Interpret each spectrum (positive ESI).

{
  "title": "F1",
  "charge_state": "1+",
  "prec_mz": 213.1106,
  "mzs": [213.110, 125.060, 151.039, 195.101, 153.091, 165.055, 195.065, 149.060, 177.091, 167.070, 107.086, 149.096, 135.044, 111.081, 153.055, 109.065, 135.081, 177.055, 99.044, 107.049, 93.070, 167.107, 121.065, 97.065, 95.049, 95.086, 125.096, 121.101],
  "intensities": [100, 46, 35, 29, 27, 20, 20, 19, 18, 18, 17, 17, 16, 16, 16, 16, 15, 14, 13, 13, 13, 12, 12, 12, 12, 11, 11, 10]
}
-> Mass differences fit H2O to 195.101. Small ions: 153.055 C8H9O3+, 121.065 C8H9O+, 107.086 C8H11+, 95.086 C7H11+, 93.070 C7H9+. Retention time: 1.1 min.

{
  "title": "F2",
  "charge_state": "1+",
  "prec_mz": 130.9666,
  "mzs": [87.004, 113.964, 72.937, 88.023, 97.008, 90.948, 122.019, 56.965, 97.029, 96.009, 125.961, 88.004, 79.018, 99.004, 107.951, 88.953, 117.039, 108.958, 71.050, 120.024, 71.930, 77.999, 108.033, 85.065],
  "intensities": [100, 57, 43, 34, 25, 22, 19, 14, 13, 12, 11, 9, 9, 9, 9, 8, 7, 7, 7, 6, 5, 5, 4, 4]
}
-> Probably not a sample metabolite as such: iron adduct ion, FeC2H5NO2+. Confidence 0.97. Retention time: 1.1 min.

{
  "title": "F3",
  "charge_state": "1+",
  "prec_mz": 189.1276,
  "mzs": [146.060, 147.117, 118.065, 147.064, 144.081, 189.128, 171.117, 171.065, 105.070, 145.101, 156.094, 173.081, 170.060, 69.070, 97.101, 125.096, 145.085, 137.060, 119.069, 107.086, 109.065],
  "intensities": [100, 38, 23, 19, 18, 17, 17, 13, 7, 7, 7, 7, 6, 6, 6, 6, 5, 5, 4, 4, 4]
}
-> Composition C13H17O+; not identified further. This scan alone may not settle the call. Much of the strong signal is not assigned to this ion. Retention time: 1.1 min.

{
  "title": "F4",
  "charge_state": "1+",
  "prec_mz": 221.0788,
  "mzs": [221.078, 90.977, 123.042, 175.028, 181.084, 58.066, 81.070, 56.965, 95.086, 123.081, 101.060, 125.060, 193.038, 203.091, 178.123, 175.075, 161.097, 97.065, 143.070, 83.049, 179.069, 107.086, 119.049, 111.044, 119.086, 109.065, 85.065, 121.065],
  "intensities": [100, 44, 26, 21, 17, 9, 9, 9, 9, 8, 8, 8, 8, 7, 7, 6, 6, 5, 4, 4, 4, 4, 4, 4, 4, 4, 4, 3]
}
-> Tentative composition C10H14NaO4+. This spectrum alone may not be enough to confirm it. Retention time: 1.1 min.

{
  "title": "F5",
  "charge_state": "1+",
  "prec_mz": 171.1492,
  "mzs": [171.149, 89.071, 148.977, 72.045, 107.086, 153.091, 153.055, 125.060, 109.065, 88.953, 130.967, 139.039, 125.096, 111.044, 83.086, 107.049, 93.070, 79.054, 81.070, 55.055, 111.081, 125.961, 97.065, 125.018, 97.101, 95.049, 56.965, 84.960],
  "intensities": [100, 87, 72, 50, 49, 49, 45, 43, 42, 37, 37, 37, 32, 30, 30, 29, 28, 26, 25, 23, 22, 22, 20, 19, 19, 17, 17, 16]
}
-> Tentative composition C9H19N2O+. Much of the strong signal is not assigned to this ion. Retention time: 1.1 min.

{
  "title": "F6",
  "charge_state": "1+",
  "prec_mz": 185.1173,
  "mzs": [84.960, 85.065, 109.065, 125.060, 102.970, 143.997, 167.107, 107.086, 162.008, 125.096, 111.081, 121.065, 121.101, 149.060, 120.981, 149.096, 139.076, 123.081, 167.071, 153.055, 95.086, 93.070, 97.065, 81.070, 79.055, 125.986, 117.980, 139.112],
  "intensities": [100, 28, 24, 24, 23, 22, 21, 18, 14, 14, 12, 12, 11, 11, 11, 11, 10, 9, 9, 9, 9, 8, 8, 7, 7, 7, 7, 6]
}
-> C10H17O3+; most likely C10H16O3 as [M+H]+. No structure assigned. Much of the strong signal is not assigned to this ion. Retention time: 1.2 min.

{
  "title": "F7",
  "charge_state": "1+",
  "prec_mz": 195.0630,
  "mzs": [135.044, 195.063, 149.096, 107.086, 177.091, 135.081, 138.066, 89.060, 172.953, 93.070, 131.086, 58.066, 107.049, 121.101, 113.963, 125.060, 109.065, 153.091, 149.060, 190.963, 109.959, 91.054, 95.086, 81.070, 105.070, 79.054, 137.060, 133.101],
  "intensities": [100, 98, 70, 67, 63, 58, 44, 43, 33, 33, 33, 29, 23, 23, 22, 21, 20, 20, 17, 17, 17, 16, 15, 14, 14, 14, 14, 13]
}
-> Tentative composition C8H12NaO4+. This scan alone may not settle the call. Retention time: 1.2 min.

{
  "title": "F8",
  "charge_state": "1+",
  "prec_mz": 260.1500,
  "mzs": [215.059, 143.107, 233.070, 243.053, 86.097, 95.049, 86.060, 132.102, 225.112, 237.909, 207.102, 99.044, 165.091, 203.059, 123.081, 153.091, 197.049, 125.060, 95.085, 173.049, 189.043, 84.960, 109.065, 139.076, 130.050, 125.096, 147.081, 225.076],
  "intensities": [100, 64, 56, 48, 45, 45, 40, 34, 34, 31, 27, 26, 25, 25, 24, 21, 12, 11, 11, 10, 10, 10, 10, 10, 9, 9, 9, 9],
  "ann": ["", "C8H15O2+", "", "", "", "C6H7O+", "", "", "C12H17O4+ (loss of H2O + NH3)", "", "C12H15O3+ (loss of 2 H2O + NH3)", "C5H7O2+", "C10H13O2+ (loss of C2H9NO3)", "", "", "C9H13O2+", "", "C7H9O2+", "C7H11+", "", "", "", "C7H9O+", "C8H11O2+", "", "", "C10H11O+", ""]
}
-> Tentative composition C12H22NO5+. This scan alone may not settle the call. Confidence 0.75. Retention time: 1.2 min.

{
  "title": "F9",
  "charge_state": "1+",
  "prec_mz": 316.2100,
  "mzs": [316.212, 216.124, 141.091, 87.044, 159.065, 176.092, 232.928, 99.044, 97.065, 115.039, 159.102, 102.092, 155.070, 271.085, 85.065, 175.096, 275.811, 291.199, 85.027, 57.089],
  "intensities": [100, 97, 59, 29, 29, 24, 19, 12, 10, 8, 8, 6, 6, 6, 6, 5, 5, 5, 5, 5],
  "ann": ["C16H30NO5+ (precursor)", "C10H18NO4+", "C8H13O2+", "C4H7O2+", "C7H11O4+", "C7H14NO4+", "", "C5H7O2+", "C6H9O+", "C5H7O3+", "C8H15O3+", "C5H12NO+", "C8H11O3+", "", "C5H9O+", "C8H15O4+", "", "", "C4H5O2+", ""]
}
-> C16H30NO5+; most likely C16H29NO5 as [M+H]+. No structure assigned. Confidence 0.71. Retention time: 1.2 min.
Ranked candidates for C16H29NO5 [M+H]+: COC(=O)CCC(=O)OCCN1C(C)(C)CC(O)CC1(C)C: 0.20; C=C(CC(=O)OC)OOCCN1C(C)(C)CC(O)CC1(C)C: 0.11; other: 0.69

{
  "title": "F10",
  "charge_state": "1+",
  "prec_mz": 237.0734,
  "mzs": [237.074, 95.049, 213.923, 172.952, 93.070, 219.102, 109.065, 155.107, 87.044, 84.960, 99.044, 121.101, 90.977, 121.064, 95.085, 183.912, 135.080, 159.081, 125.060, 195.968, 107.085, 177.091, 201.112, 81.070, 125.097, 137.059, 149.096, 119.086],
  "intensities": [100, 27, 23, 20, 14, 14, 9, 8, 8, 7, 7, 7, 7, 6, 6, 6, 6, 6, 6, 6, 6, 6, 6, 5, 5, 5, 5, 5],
  "ann": ["C10H14NaO5+ (precursor)", "C6H7O+", "", "", "C7H9+", "", "C7H9O+", "", "C4H7O2+", "", "C5H7O2+", "", "", "C8H9O+", "C7H11+", "", "", "", "C7H9O2+", "", "C8H11+", "", "", "C6H9+", "", "C8H9O2+", "", "C9H11+"]
}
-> C10H14NaO5+; most likely C10H14O5 as [M+Na]+. No structure assigned. This scan alone may not settle the call. Confidence 0.90. Retention time: 1.2 min.

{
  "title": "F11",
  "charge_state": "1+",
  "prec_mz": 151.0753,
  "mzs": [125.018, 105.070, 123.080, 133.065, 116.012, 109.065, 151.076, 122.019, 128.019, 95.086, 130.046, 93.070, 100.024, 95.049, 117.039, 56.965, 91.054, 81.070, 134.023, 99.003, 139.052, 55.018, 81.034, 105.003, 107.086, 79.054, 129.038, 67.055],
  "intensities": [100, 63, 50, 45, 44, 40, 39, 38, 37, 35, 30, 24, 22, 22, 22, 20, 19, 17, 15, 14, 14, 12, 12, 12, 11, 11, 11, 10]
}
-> Composition C9H11O2+; not identified further. Retention time: 1.3 min.

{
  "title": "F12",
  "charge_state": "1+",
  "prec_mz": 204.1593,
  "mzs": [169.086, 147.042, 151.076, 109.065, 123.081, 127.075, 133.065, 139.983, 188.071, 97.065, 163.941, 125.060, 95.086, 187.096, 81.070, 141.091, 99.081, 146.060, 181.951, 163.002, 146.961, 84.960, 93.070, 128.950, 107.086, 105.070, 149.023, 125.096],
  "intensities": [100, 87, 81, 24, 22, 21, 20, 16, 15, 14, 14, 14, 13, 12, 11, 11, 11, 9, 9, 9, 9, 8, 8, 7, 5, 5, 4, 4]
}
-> C10H22NO3+; most likely C10H18O3 as [M+NH4]+. No structure assigned. Much of the strong signal is not assigned to this ion. Retention time: 1.3 min.

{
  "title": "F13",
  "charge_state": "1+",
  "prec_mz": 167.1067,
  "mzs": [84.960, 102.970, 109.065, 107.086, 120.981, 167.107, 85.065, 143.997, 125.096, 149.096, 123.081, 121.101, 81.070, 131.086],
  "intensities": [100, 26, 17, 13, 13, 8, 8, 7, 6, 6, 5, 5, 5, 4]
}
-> C10H15O2+; most likely C10H14O2 as [M+H]+. No structure assigned. Much of the strong signal is not assigned to this ion. Retention time: 1.3 min.

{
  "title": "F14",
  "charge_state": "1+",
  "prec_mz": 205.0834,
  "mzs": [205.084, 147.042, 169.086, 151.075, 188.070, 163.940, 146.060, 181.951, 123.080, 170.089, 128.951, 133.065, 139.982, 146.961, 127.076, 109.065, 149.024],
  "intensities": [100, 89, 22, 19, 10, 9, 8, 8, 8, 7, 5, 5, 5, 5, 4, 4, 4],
  "ann": ["C10H14NaO3+ (precursor)", "C7H8NaO2+ (loss of C3H6O)", "C9H13O3+ (loss of CHNa)", "C9H11O2+ (loss of CH3NaO)", "", "", "", "", "", "", "", "C9H9O+ (loss of CH5NaO2)", "", "", "C7H11O2+ (loss of C3H3NaO)", "C7H9O+ (loss of C3H5NaO2)", ""]
}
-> Tentative composition C10H14NaO3+. Confidence 0.78. Retention time: 1.3 min.

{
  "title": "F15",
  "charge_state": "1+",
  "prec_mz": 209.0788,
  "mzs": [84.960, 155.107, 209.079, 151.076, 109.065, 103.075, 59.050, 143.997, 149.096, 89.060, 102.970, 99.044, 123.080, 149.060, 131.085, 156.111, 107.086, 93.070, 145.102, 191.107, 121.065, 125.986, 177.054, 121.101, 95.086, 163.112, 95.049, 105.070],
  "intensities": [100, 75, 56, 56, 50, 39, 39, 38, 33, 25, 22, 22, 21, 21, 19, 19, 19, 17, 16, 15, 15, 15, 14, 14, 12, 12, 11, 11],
  "ann": ["", "", "C9H14NaO4+ (precursor)", "C9H11O2+ (loss of H3NaO2)", "C7H9O+", "C5H11O2+", "C3H7O+", "", "", "C4H9O2+", "", "C5H7O2+", "", "C9H9O2+ (loss of H5NaO2)", "", "", "C8H11+", "C7H9+", "", "", "C8H9O+ (loss of CH5NaO3)", "", "", "", "C7H11+", "", "C6H7O+", "C8H9+"]
}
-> C9H14NaO4+; most likely C9H14O4 as [M+Na]+. No structure assigned. This ion alone may not settle the call. Confidence 0.86. Retention time: 1.3 min.

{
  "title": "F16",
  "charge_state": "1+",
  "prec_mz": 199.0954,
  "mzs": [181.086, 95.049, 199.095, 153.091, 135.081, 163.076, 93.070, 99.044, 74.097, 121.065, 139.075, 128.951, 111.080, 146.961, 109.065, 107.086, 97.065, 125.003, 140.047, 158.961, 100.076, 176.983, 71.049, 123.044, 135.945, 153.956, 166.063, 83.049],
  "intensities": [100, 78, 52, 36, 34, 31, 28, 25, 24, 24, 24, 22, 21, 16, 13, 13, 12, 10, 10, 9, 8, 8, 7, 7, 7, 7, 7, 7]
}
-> Mass differences fit H2O to 181.086, 2 H2O to 163.076, CH2O2 to 153.091, C2H4O2 to 139.075. Small ions: 107.086 C8H11+, 93.070 C7H9+, 71.049 C4H7O+. Retention time: 1.4 min.

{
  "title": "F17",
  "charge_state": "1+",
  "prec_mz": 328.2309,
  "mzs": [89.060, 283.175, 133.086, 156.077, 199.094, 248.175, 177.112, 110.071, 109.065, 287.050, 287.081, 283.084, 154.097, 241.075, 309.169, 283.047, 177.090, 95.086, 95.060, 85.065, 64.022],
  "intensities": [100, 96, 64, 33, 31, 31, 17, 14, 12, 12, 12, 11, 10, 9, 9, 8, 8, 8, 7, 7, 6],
  "ann": ["C4H9O2+", "C12H27O7+ (loss of C2H7N)", "", "", "", "", "C8H17O4+", "", "C7H9O+", "", "", "", "", "", "", "", "C11H13O2+", "C7H11+", "", "C5H9O+", ""]
}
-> Tentative composition C14H34NO7+. This scan alone may not settle the call. Confidence 0.60. Retention time: 1.4 min.
Ranked candidates for C14H30O7 [M+NH4]+: CCOCCOCCOCCOCCOCCOCCO: 0.33; other: 0.67

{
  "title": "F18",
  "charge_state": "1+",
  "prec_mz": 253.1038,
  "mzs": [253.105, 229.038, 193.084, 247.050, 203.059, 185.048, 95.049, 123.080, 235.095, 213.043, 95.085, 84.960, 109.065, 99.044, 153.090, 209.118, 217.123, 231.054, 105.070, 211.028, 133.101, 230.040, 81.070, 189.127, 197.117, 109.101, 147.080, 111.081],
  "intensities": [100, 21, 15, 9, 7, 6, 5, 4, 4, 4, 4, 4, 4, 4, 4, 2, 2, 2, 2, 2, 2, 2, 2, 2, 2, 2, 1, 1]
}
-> Composition C11H18NaO5+; not identified further. This scan alone may not settle the call. Retention time: 1.4 min.

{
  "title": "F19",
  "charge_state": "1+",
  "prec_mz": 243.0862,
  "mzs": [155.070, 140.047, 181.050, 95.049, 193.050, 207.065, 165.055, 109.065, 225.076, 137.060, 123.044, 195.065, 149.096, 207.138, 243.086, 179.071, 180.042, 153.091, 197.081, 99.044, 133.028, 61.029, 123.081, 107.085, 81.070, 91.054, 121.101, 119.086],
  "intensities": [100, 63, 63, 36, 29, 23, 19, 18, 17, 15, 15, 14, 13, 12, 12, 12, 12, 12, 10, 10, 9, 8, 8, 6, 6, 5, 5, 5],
  "ann": ["C8H11O3+ (loss of C3H4O3)", "C7H8O3+•", "C9H9O4+ (loss of C2H6O2)", "C6H7O+", "C10H9O4+ (loss of CH6O2)", "C11H11O4+ (loss of 2 H2O)", "C9H9O3+ (loss of C2H6O3)", "C7H9O+", "C11H13O5+ (loss of H2O)", "C8H9O2+", "C7H7O2+", "C10H11O4+ (loss of CH4O2)", "", "", "C11H15O6+ (precursor)", "C10H11O3+ (loss of CH2O2 + H2O)", "C9H8O4+•", "C9H13O2+ (loss of C2H2O4)", "C10H13O4+ (loss of CH2O2)", "C5H7O2+", "C8H5O2+", "C2H5O2+", "", "C8H11+", "C6H9+", "C7H7+", "", "C9H11+"]
}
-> [M+H]+ of C11H14O6; best candidate, uncertain: 2,3-dihydroxy-1-(4-hydroxy-3,5-dimethoxyphenyl)propan-1-one, COc1cc(C(=O)C(O)CO)cc(OC)c1O. Confidence 0.60. Retention time: 1.4 min.
Ranked candidates for C11H14O6 [M+H]+: 2,3-dihydroxy-1-(4-hydroxy-3,5-dimethoxyphenyl)propan-1-one, COc1cc(C(=O)C(O)CO)cc(OC)c1O: 0.60; methyl 2-hydroxy-2-(4-hydroxy-3,5-dimethoxyphenyl)acetate, COC(=O)C(O)c1cc(OC)c(O)c(OC)c1: 0.03; other: 0.37

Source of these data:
Organism or sample type: Homo sapiens
Mass spectrometer: Q Exactive
Method: C18 positive ESI, Q Exactive
Extract: ethanol-water (9:1)
Material: nasal cavity
Clinical group: healthy
Study: Amerindians UrbanizationGradient
Keywords: feces, urine, skin, urban
